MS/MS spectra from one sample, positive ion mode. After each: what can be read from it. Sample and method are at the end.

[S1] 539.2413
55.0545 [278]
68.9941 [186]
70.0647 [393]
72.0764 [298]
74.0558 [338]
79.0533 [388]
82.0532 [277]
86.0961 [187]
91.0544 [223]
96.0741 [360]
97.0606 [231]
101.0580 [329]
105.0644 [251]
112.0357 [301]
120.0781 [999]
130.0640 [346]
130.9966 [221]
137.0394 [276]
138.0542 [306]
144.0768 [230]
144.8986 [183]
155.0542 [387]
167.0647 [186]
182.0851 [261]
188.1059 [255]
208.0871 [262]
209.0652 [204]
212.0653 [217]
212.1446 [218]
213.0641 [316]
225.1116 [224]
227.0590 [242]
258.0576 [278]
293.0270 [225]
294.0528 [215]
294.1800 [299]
By mass alone: 105.0644 C3H9N2O2+, 91.0544 C7H7+, 86.0961 C5H12N+, 70.0647 C4H8N+, 55.0545 C4H7+. Often a marker: 91.0544 (benzyl or tropylium), 86.0961 (leucine or isoleucine immonium), 70.0647 (proline immonium); isomers are possible. Elutes at 102 s.

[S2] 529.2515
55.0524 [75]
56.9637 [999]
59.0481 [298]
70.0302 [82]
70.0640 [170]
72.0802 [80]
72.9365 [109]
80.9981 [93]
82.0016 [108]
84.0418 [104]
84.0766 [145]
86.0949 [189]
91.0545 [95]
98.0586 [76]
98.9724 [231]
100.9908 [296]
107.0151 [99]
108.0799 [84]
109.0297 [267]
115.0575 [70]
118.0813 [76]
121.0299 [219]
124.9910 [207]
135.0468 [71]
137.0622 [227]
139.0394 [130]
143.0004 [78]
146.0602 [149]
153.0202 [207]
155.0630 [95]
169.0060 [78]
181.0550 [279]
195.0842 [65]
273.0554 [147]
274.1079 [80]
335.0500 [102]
By mass alone: 91.0545 C7H7+, 86.0949 C5H12N+, 72.0802 C4H10N+, 70.0640 C4H8N+, 70.0302 C3H4NO+, 59.0481 C3H7O+. Often a marker: 86.0949 (leucine or isoleucine immonium), 70.0640 (proline immonium); isomers are possible. Elutes at 104 s.

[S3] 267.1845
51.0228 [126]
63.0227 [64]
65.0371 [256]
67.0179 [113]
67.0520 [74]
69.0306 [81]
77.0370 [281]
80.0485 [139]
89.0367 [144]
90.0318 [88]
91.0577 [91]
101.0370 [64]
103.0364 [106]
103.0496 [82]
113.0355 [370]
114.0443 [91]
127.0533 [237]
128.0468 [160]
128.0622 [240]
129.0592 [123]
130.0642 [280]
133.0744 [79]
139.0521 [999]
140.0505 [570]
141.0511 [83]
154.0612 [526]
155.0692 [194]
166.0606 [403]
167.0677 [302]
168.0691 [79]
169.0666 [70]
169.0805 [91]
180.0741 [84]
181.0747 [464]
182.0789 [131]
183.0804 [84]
Likely calcium adduct ion: CaC14H29NO+. Elutes at 104 s.

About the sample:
Species: Antarctic bacteria
Mass spectrometer: Agilent QTOF
Project: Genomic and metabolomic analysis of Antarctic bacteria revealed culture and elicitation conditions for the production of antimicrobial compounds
